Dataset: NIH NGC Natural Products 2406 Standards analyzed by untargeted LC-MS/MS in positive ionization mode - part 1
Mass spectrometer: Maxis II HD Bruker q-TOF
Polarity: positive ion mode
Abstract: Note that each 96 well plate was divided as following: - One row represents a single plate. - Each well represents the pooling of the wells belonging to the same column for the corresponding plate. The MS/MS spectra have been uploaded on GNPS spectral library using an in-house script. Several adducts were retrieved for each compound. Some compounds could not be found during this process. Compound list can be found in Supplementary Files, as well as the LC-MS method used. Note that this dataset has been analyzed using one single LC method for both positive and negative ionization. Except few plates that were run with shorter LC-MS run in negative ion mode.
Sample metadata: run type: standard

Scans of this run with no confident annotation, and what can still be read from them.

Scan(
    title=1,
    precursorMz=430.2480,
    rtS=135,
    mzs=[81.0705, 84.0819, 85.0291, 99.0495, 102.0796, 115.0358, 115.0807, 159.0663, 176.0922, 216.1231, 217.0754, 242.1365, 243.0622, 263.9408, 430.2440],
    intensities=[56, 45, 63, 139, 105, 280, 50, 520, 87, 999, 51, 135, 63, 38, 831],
    ion=["C6H9+", "C5H10N+ tetrahydropyridinium (piperidine type)", "C4H5O2+", "", "", "", "", "C7H11O4+ (piece *CCOC(=O)CCC(=O)OC)", "C7H14NO4+", "C10H18NO4+", "", "C12H20NO4+ loss of C9H16O4", "", "", "precursor"]
)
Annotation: Likely COC(=O)CCC(=O)OCCN1C(C)(C)CC(OC(=O)CCC(=O)OC)CC1(C)C (C21H35NO8, [M+H]+). Confidence 0.75.
Structure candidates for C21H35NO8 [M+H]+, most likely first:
  COC(=O)CCC(=O)OCCN1C(C)(C)CC(OC(=O)CCC(=O)OC)CC1(C)C: 0.75
  not listed: 0.25

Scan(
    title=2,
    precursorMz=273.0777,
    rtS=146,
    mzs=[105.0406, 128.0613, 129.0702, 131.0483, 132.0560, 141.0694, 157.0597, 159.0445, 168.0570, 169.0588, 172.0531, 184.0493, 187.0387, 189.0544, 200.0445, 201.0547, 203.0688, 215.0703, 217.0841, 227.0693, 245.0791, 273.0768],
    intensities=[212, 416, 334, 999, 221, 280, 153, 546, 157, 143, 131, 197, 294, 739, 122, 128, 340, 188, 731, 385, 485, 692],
    ion=["", "", "C10H9+ loss of C5H4O5", "C9H7O+ loss of C6H6O4", "", "C11H9+ loss of C4H4O5", "", "C10H7O2+ loss of C5H6O3", "", "", "", "", "C11H7O3+ loss of C4H6O2", "C11H9O3+ loss of C4H4O2", "", "C12H9O3+ loss of C3H4O2", "C12H11O3+ loss of C3H2O2", "C13H11O3+ loss of C2H2O2", "C13H13O3+ loss of C2O2", "C14H11O3+ loss of CH2O2", "C14H13O4+ loss of CO", "precursor"]
)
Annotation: Tentatively 7-methoxy-8-(3-methyl-5-oxo-2H-furan-4-yl)chromen-2-one, COc1ccc2ccc(=O)oc2c1C1=C(C)COC1=O or a related isomer (C15H12O5, [M+H]+). Confidence 0.56.
Structure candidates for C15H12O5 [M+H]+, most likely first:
  7-methoxy-8-(3-methyl-5-oxo-2H-furan-4-yl)chromen-2-one, COc1ccc2ccc(=O)oc2c1C1=C(C)COC1=O: 0.40
  7-methoxy-8-(4-methyl-5-oxo-2H-furan-3-yl)chromen-2-one, COc1ccc2ccc(=O)oc2c1C1=C(C)C(=O)OC1: 0.08
  C=C(C=O)C1OC1c1c(OC)ccc2ccc(=O)oc12 (in silico): 0.03
  not listed: 0.49

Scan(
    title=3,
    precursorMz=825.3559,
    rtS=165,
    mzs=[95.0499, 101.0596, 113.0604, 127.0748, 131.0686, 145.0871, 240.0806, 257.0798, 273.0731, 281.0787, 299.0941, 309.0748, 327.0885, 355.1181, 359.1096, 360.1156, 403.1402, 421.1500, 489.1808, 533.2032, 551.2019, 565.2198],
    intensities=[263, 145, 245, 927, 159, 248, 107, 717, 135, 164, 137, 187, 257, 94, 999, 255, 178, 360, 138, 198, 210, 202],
    ion=["C6H7O+", "C5H9O2+", "C6H9O2+", "C7H11O2+", "C6H11O3+", "C7H13O3+", "", "C15H13O4+", "", "C17H13O4+", "", "C18H13O5+", "", "C20H19O6+", "", "", "", "C21H25O9+", "", "", "C23H35O15+", ""]
)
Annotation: Tentative composition C40H57O18+. Confidence 0.63.
Structure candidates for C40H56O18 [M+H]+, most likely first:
  COC(C(=O)C(O)C(C)O)C1Cc2cc3cc(O)c(C)c(O)c3c(O)c2C(=O)C1OC1CC(OC2CC(OC3CC(C)(O)C(O)C(C)O3)C(O)C(C)O2)C(O)C(C)O1: 0.34
  not listed: 0.66
